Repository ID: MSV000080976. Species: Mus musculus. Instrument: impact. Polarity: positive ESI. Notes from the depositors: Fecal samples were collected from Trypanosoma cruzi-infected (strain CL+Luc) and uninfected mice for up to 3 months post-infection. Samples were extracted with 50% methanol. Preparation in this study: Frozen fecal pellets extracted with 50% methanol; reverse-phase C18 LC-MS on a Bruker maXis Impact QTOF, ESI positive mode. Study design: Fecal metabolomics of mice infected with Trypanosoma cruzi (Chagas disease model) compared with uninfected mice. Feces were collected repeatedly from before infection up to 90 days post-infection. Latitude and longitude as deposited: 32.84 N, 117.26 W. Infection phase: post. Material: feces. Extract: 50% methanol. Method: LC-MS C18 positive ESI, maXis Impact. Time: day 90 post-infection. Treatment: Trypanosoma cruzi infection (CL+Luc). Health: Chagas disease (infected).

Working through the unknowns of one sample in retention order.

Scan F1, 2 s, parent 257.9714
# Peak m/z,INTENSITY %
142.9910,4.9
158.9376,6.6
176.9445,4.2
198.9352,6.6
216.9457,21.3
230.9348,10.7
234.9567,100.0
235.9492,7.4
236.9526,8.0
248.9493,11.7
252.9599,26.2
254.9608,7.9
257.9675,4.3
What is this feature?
Reads as inorganic or metal-containing ion.

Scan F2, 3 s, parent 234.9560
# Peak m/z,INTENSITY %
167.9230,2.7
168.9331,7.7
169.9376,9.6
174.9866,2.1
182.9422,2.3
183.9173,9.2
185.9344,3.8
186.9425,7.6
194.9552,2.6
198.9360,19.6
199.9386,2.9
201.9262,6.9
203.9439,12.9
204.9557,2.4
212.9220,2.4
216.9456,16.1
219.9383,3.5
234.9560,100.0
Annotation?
Reads as inorganic or metal-containing ion.

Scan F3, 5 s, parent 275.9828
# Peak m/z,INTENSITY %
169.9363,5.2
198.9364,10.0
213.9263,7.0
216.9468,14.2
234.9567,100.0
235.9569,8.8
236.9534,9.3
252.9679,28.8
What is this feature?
Reads as inorganic or metal-containing ion.

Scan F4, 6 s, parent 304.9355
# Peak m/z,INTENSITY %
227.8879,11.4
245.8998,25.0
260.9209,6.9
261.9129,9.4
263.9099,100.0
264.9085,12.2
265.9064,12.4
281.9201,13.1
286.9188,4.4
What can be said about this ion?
Reads as inorganic or metal-containing ion.

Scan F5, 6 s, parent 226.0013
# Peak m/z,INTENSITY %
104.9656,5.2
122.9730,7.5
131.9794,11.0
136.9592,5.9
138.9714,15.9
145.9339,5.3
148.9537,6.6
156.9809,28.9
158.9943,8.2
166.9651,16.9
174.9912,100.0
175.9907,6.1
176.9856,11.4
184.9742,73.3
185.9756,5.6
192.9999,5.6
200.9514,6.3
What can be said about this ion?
Reads as inorganic or metal-containing ion.

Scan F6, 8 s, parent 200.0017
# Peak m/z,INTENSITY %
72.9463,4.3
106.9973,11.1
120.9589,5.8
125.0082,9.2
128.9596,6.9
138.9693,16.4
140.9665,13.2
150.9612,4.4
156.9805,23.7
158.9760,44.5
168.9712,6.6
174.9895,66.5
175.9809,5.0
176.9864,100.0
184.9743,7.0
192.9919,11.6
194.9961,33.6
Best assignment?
Reads as inorganic or metal-containing ion.

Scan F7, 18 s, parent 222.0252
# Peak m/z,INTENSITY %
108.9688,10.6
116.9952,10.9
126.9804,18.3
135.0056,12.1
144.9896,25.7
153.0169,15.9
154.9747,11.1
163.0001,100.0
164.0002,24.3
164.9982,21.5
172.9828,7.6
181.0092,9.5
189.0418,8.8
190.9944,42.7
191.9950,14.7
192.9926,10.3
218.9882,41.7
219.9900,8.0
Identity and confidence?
Reads as calcium adduct ion (CaC4H12N3O3S+).

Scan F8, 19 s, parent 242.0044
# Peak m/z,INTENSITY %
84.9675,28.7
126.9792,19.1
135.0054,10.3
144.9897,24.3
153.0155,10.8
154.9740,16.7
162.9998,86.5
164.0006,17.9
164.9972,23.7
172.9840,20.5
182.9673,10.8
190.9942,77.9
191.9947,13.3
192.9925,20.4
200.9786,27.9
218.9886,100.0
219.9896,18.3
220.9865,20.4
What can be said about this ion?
Reads as inorganic or metal-containing ion.

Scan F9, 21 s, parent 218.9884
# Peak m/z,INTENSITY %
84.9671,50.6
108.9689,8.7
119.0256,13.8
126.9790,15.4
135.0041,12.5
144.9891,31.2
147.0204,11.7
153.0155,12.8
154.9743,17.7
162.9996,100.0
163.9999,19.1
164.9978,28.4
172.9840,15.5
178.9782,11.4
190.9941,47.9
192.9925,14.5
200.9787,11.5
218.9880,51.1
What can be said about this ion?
Mass differences fit H2O to 200.9787, CO to 190.9941, CH2O2 to 172.9840, C2H2O3 to 144.9891.

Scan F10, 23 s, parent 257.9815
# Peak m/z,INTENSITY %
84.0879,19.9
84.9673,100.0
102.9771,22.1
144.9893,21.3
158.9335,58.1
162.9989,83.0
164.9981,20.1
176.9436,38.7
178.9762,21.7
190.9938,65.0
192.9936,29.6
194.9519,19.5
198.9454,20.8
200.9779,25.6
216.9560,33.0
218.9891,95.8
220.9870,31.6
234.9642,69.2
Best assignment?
Reads as inorganic or metal-containing ion.

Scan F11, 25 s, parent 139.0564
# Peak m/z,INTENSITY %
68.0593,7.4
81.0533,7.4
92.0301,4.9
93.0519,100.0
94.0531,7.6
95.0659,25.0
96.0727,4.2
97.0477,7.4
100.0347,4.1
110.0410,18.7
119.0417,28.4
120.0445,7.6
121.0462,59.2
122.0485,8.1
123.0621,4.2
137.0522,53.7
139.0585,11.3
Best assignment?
Mass differences fit H2O to 121.0462, CO2 to 95.0659, CH2O2 to 93.0519.

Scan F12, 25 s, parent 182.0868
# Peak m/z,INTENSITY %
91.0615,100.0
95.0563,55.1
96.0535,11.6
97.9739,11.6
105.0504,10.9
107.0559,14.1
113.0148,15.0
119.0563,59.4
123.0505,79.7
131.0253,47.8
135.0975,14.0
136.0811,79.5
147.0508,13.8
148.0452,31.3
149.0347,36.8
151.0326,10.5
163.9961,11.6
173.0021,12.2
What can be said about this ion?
Mass differences fit H2O + NH3 to 147.0508, CH2O2 to 136.0811.

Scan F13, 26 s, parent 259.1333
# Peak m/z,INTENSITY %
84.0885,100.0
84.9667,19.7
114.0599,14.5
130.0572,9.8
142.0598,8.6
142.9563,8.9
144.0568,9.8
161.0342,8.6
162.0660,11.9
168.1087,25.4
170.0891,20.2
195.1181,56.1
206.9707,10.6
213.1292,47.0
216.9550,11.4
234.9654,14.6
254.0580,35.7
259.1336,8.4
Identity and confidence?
Mass differences fit CH2O2 to 213.1292, CH2O2 + H2O to 195.1181.

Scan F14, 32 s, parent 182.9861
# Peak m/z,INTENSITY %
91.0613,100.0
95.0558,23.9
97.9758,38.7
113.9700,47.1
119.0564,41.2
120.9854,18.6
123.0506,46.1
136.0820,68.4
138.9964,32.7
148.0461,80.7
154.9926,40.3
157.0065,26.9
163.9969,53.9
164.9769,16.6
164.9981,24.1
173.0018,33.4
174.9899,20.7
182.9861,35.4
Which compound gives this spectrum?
Mass differences fit CO2 to 138.9964.

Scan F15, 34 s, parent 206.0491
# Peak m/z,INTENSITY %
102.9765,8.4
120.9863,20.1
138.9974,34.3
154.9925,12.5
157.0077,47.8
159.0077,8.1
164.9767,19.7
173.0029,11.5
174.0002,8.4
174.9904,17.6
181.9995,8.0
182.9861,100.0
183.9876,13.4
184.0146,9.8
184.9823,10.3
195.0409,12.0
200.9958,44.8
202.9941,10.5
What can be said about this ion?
Tentative composition C7H12NO4S+. This scan alone may not settle the call. Some main peaks are unassigned, so the spectrum may be mixed.

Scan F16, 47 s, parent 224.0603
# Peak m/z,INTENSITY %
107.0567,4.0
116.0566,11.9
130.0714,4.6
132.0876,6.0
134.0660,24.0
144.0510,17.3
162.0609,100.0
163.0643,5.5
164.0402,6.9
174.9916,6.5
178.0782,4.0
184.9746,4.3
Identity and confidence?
Tentative composition C7H14NO5S+. This ion alone may not settle the call. Some main peaks are unassigned, so the spectrum may be mixed.

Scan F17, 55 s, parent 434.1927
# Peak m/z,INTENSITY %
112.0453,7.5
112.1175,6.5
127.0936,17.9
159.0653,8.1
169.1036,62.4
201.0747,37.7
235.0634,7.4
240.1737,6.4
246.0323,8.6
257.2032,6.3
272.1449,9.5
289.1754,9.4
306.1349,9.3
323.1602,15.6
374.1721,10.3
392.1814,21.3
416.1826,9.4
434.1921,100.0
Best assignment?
C17H32N5O4S2+; most likely C17H31N5O4S2 as [M+H]+. No structure assigned. This scan alone may not settle the call.
Peaks: m/z 434.1921 C17H32N5O4S2+ (precursor) | m/z 416.1826 C17H30N5O3S2+ (H2O lost) | m/z 392.1814 C15H30N5O3S2+ (C2H2O lost) | m/z 374.1721 C15H28N5O2S2+ (C2H4O2 lost) | m/z 323.1602 C12H27N4O2S2+ | m/z 306.1349 C12H24N3O2S2+ | m/z 272.1449 C12H22N3O2S+ | m/z 201.0747 C13H13S+ | m/z 169.1036 C13H13+ | m/z 159.0653 C7H11O4+

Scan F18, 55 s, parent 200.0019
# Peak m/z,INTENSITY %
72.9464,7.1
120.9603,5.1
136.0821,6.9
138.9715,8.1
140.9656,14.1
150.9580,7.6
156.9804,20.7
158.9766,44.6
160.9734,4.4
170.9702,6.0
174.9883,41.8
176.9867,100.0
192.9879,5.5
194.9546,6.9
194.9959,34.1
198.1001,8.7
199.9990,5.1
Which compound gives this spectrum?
Reads as inorganic or metal-containing ion.

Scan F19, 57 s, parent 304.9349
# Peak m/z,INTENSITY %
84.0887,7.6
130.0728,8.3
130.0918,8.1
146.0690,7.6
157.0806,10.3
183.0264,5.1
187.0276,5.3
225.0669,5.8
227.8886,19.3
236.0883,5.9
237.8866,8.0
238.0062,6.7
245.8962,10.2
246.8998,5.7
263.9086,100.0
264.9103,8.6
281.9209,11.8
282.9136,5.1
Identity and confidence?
Reads as inorganic or metal-containing ion.

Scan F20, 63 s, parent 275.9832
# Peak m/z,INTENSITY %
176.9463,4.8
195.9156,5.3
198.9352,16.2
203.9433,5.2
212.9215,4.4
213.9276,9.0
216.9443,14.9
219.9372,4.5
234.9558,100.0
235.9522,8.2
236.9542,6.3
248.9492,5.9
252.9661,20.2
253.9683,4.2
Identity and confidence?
Reads as inorganic or metal-containing ion.

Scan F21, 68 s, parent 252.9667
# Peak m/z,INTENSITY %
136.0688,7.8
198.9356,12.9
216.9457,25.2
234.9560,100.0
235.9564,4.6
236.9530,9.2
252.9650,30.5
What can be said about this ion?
Reads as inorganic or metal-containing ion.

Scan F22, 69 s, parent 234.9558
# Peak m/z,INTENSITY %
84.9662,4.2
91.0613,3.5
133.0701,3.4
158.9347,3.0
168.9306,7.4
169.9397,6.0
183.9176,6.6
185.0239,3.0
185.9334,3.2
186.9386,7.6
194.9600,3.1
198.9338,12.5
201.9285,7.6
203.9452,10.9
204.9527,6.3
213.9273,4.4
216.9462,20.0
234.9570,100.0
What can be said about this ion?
Reads as inorganic or metal-containing ion.

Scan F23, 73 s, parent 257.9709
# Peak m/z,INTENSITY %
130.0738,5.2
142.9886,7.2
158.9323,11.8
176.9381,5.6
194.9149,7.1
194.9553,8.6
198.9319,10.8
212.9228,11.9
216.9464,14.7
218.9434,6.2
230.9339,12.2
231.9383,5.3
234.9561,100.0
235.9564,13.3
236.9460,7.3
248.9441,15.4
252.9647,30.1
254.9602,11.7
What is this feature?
Reads as inorganic or metal-containing ion.

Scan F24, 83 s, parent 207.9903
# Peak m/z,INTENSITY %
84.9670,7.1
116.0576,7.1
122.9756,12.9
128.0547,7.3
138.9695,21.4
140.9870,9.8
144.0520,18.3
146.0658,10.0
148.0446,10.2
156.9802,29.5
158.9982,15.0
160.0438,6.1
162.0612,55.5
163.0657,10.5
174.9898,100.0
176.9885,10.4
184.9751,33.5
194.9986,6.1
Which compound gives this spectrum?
Reads as inorganic or metal-containing ion. This scan alone may not settle the call.

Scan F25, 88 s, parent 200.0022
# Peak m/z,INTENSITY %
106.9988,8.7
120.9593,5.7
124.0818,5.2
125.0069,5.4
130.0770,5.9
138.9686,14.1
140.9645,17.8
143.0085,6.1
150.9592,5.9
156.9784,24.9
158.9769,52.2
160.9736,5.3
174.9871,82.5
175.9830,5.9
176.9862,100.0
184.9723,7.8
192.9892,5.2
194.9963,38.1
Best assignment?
Reads as inorganic or metal-containing ion.
